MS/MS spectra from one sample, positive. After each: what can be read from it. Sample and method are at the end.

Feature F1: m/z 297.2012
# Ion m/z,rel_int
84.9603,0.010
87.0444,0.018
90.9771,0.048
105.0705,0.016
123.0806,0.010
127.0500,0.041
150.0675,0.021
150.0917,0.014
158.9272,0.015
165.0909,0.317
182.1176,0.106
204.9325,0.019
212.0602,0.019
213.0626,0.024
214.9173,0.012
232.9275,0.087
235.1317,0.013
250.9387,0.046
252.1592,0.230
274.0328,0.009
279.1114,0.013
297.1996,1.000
Low-mass fragments fit 105.0705 C8H9+, 87.0444 C4H7O2+. Formula: undetermined. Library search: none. Retention 4.6 min.

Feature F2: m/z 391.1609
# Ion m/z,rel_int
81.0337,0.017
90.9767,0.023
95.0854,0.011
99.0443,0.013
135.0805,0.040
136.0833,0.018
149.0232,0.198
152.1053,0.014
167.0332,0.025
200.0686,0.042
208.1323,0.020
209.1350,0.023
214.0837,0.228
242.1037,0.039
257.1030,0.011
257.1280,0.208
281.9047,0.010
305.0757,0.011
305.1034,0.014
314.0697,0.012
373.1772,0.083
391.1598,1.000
Low-mass fragments fit 135.0805 C9H11O+, 99.0443 C5H7O2+, 81.0337 C5H5O+. Candidate ion formulas, none certain: C18H23N4O6+ (score 0.18, explains 74%). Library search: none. Retention 4.6 min.

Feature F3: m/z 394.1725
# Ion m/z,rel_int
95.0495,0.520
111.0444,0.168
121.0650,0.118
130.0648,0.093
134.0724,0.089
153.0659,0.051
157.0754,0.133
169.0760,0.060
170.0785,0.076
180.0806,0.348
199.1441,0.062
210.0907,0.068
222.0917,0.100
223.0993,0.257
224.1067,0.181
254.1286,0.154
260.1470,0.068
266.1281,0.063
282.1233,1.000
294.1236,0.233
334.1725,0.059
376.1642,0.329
Low-mass fragments fit 157.0754 C10H9N2+, 153.0659 C7H9N2O2+, 130.0648 C9H8N+, 121.0650 C8H9O+, 111.0444 C6H7O2+, 95.0495 C6H7O+. Formula: undetermined. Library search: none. Retention 4.6 min.

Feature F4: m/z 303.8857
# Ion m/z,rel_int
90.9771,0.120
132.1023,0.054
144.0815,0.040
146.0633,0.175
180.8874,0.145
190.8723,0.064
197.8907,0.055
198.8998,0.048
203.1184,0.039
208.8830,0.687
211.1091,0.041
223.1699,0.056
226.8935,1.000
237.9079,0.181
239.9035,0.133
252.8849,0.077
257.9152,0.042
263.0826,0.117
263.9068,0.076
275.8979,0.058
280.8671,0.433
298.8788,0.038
Likely inorganic or metal-containing ion. (p = 0.80). Retention 4.9 min.

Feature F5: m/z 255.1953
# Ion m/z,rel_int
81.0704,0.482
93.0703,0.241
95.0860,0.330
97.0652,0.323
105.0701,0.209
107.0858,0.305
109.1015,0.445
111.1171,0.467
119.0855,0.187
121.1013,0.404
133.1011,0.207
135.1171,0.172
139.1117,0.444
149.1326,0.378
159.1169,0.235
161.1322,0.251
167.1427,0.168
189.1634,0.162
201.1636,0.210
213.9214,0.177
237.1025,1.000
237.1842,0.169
Mass differences fit H2O to 237.1842, 3 H2O to 201.1636. Low-mass fragments fit 149.1326 C11H17+, 139.1117 C9H15O+, 135.1171 C10H15+, 121.1013 C9H13+, 111.1171 C8H15+, 109.1015 C8H13+, 107.0858 C8H11+, 97.0652 C6H9O+, 95.0860 C7H11+, 93.0703 C7H9+, 81.0704 C6H9+. Formula: undetermined. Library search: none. Retention 5.0 min.

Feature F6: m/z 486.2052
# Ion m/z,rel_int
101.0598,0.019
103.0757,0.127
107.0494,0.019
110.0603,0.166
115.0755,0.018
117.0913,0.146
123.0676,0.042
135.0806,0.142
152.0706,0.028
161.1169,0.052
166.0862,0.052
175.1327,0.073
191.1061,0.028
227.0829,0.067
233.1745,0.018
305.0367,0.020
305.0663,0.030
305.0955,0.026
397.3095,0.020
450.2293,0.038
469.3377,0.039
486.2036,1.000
Mass differences fit HCl to 450.2293. Low-mass fragments fit 152.0706 C8H10NO2+, 135.0806 C9H11O+, 117.0913 C6H13O2+, 115.0755 C6H11O2+, 110.0603 C6H8NO+, 107.0494 C7H7O+, 103.0757 C5H11O2+, 101.0598 C5H9O2+. Candidate ion formulas, none certain: C25H32N3O5S+ (score 0.36, explains 84%). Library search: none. Retention 5.1 min.

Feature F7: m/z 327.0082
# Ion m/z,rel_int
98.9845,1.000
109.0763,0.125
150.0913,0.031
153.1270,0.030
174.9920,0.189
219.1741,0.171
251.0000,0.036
Ion formula probably C9H19Cl3O4P+. Retention 5.1 min.

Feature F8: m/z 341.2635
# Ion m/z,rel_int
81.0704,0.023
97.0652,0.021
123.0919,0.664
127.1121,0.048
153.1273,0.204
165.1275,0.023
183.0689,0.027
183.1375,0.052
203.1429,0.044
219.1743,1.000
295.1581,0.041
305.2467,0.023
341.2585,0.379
Low-mass fragments fit 153.1273 C10H17O+, 123.0919 C7H11N2+. Candidate ion formulas, none certain: C19H37N2OS+ (score 0.09, explains 67%). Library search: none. Retention 5.2 min.

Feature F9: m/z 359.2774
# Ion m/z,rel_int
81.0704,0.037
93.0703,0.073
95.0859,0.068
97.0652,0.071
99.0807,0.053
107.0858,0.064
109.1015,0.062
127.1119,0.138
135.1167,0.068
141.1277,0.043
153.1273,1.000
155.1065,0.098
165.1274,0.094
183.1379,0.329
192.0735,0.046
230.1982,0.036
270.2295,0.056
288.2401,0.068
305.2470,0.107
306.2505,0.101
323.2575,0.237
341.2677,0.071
Ion C20H39O5+, likely [M+H]+ of C20H38O5; structure open. (p = 0.85). Retention 5.3 min.
Peak assignments: 93.0703: C7H9+; 95.0859: C7H11+; 97.0652: C6H9O+; 99.0807: C6H11O+; 107.0858: C8H11+; 109.1015: C8H13+; 127.1119: C8H15O+; 135.1167: C10H15+; 141.1277: C9H17O+; 153.1273: C10H17O+; 155.1065: C9H15O2+; 165.1274: C11H17O+ loss of C9H22O4; 183.1379: C11H19O2+ loss of C9H20O3; 305.2470: C20H33O2+ loss of 3 H2O; 323.2575: C20H35O3+ loss of 2 H2O; 341.2677: C20H37O4+ loss of H2O

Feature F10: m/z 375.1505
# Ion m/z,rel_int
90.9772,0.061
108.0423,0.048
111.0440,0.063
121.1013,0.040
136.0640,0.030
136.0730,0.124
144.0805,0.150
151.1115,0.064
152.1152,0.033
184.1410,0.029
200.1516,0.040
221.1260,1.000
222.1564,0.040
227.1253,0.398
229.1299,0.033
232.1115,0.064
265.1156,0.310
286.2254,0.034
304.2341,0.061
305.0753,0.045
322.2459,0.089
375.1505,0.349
Low-mass fragments fit 144.0805 C10H10N+, 111.0440 C6H7O2+. Formula: undetermined. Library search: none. Retention 5.3 min.

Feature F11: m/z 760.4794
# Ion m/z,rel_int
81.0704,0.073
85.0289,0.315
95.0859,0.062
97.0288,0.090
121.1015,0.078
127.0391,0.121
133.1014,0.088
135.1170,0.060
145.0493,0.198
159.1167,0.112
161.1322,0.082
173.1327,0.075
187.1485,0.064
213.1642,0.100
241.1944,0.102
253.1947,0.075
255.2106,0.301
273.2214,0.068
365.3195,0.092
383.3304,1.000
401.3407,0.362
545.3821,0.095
Low-mass fragments fit 173.1327 C13H17+, 161.1322 C12H17+, 159.1167 C12H15+, 135.1170 C10H15+, 133.1014 C10H13+, 127.0391 C6H7O3+, 121.1015 C9H13+, 97.0288 C5H5O2+, 95.0859 C7H11+, 85.0289 C4H5O2+, 81.0704 C6H9+. Formula: undetermined. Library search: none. Retention 5.3 min.

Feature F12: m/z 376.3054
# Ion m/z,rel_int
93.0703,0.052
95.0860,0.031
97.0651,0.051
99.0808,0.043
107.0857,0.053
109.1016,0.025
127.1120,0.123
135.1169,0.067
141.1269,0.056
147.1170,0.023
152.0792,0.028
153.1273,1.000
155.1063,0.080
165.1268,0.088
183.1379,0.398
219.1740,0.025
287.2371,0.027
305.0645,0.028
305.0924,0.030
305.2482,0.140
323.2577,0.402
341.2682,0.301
Ion C20H42NO5+, likely [M+NH4]+ of C20H38O5; structure open. (p = 0.88). Retention 5.4 min.
Peak assignments: 93.0703: C7H9+; 97.0651: C6H9O+; 99.0808: C6H11O+; 107.0857: C8H11+; 127.1120: C8H15O+; 135.1169: C10H15+; 141.1269: C9H17O+; 153.1273: C10H17O+; 155.1063: C9H15O2+; 165.1268: C11H17O+; 183.1379: C11H19O2+ loss of C9H23NO3; 305.2482: C20H33O2+ loss of H9NO3; 323.2577: C20H35O3+ loss of 2 H2O + NH3; 341.2682: C20H37O4+ loss of H2O + NH3

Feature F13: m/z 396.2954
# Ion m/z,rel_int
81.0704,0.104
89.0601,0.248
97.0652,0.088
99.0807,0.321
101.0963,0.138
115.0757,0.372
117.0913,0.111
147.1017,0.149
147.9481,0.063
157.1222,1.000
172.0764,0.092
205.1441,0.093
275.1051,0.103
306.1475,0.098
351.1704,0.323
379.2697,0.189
Mass differences fit NH3 to 379.2697. Low-mass fragments fit 157.1222 C9H17O2+, 147.1017 C7H15O3+, 117.0913 C6H13O2+, 115.0757 C6H11O2+, 101.0963 C6H13O+, 99.0807 C6H11O+, 97.0652 C6H9O+, 89.0601 C4H9O2+, 81.0704 C6H9+. Formula: undetermined. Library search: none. Retention 5.4 min.

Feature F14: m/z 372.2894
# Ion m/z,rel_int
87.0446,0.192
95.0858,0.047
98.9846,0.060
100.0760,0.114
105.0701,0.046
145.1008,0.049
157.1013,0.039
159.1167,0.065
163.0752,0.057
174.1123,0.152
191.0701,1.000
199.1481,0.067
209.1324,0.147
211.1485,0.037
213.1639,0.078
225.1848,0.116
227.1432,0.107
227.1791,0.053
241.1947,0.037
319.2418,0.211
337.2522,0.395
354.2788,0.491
Ion formula probably C24H38NO2+. (p = 0.81). Retention 5.5 min.
Peak assignments: 87.0446: C4H7O2+; 95.0858: C7H11+; 100.0760: C5H10NO+; 105.0701: C8H9+; 145.1008: C11H13+; 159.1167: C12H15+; 163.0752: C10H11O2+; 199.1481: C15H19+ loss of C9H19NO2; 213.1639: C16H21+ loss of C8H17NO2; 225.1848: C14H25O2+ loss of C10H13N; 227.1432: C16H19O+ loss of C8H19NO; 227.1791: C17H23+ loss of C7H15NO2; 319.2418: C24H31+ loss of 2 H2O + NH3; 337.2522: C24H33O+ loss of H2O + NH3; 354.2788: C24H36NO+ loss of H2O

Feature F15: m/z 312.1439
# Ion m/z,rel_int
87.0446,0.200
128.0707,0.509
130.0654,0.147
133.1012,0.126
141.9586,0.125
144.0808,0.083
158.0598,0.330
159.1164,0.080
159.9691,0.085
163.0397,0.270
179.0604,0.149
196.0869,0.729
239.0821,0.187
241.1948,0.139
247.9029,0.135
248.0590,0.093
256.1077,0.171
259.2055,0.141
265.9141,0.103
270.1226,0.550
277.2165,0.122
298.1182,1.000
Ion formula probably C15H22NO6+. Another ion of the same compound would help confirm this. Retention 5.5 min.

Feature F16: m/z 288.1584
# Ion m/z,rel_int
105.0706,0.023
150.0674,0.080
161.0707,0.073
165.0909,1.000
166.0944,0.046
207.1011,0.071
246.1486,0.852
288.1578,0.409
Ion C17H22NO3+, likely [M+H]+ of C17H21NO3; structure open. (p = 0.71). Retention 5.6 min.
Peak assignments: 165.0909: C10H13O2+ loss of C7H9NO; 207.1011: C12H15O3+ loss of C5H7N; 246.1486: C15H20NO2+ loss of C2H2O; 288.1578: C17H22NO3+ (precursor)

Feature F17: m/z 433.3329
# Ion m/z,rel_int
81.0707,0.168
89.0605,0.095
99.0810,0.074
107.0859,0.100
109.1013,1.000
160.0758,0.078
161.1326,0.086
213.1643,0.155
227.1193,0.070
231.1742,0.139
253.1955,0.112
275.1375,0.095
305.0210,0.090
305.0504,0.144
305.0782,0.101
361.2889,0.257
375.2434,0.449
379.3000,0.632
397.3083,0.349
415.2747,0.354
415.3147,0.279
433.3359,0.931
Low-mass fragments fit 161.1326 C12H17+, 109.1013 C8H13+, 107.0859 C8H11+, 99.0810 C6H11O+, 89.0605 C4H9O2+. Formula: undetermined. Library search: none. Retention 5.7 min.

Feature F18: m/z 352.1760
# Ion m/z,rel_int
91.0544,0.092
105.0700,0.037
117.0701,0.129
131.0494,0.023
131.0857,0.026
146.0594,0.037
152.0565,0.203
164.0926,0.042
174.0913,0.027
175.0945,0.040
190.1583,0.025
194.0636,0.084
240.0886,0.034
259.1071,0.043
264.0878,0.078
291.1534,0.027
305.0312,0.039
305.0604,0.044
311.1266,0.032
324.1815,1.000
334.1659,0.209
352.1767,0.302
Mass differences fit H2O to 334.1659, CO to 324.1815. Low-mass fragments fit 117.0701 C9H9+, 91.0544 C7H7+. Formula: undetermined. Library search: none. Retention 5.7 min.

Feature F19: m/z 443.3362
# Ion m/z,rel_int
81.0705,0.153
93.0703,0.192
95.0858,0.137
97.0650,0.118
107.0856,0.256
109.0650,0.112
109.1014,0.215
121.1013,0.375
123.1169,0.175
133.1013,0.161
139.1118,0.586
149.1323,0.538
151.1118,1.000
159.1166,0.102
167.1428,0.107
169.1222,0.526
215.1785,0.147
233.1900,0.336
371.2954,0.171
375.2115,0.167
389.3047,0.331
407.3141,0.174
Mass differences fit 2 H2O to 407.3141, 3 H2O to 389.3047. Candidate ion formulas, none certain: C25H47O6+ (score 0.83, explains 92%). Top candidate: [M+H]+ of C25H46O6. If C25H47O6+: peaks explained: 407.3141 C25H43O4+, 389.3047 C25H41O3+, 371.2954 C25H39O2+, 233.1900 C16H25O+, 169.1222 C10H17O2+, 167.1428 C11H19O+, 159.1166 C12H15+, 151.1118 C10H15O+, 149.1323 C11H17+, 139.1118 C9H15O+, 133.1013 C10H13+, 123.1169 C9H15+, 121.1013 C9H13+, 109.1014 C8H13+, 109.0650 C7H9O+, 107.0856 C8H11+, 97.0650 C6H9O+, 95.0858 C7H11+, 93.0703 C7H9+, 81.0705 C6H9+. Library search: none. Retention 5.7 min.

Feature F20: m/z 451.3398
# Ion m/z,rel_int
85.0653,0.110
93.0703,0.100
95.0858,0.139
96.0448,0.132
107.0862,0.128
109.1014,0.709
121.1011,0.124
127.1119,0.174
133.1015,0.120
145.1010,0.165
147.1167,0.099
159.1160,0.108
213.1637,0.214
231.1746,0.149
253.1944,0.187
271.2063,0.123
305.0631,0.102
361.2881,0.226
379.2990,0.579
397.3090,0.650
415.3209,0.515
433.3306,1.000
Ion C27H47O5+, likely [M+H]+ of C27H46O5; structure open. Likely class: Steroids and steroid derivatives. (p = 0.70). Retention 5.8 min.
Peak assignments: 85.0653: C5H9O+; 93.0703: C7H9+; 95.0858: C7H11+; 107.0862: C8H11+; 109.1014: C8H13+; 121.1011: C9H13+; 127.1119: C8H15O+; 133.1015: C10H13+; 145.1010: C11H13+; 147.1167: C11H15+; 159.1160: C12H15+; 213.1637: C16H21+; 231.1746: C16H23O+; 361.2881: C27H37+ loss of H10O5; 379.2990: C27H39O+ loss of H8O4; 397.3090: C27H41O2+ loss of 3 H2O; 415.3209: C27H43O3+ loss of 2 H2O; 433.3306: C27H45O4+ loss of H2O

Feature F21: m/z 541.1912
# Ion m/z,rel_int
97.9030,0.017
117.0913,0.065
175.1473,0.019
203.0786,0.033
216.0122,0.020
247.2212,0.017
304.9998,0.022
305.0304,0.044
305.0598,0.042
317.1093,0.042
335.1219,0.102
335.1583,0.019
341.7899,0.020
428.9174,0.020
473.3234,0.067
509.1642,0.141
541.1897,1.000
Mass differences fit CH4O to 509.1642. Low-mass fragments fit 117.0913 C6H13O2+. Formula: undetermined. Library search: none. Retention 5.8 min.

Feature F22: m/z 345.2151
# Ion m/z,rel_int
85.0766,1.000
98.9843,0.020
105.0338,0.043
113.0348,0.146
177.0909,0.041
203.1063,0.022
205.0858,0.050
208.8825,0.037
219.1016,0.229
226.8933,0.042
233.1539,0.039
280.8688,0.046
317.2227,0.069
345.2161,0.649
Low-mass fragments fit 113.0348 C4H5N2O2+, 85.0766 C4H9N2+. Formula: undetermined. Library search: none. Retention 6.0 min.

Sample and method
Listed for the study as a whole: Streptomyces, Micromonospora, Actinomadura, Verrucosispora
Instrument: Q Exactive
Sample metadata: medium: medium A1; time: 7 days; method: Q Exactive, C18, positive mode; extract: ethyl acetate; strain: PTE-021; material: bacterial culture crude extract
Data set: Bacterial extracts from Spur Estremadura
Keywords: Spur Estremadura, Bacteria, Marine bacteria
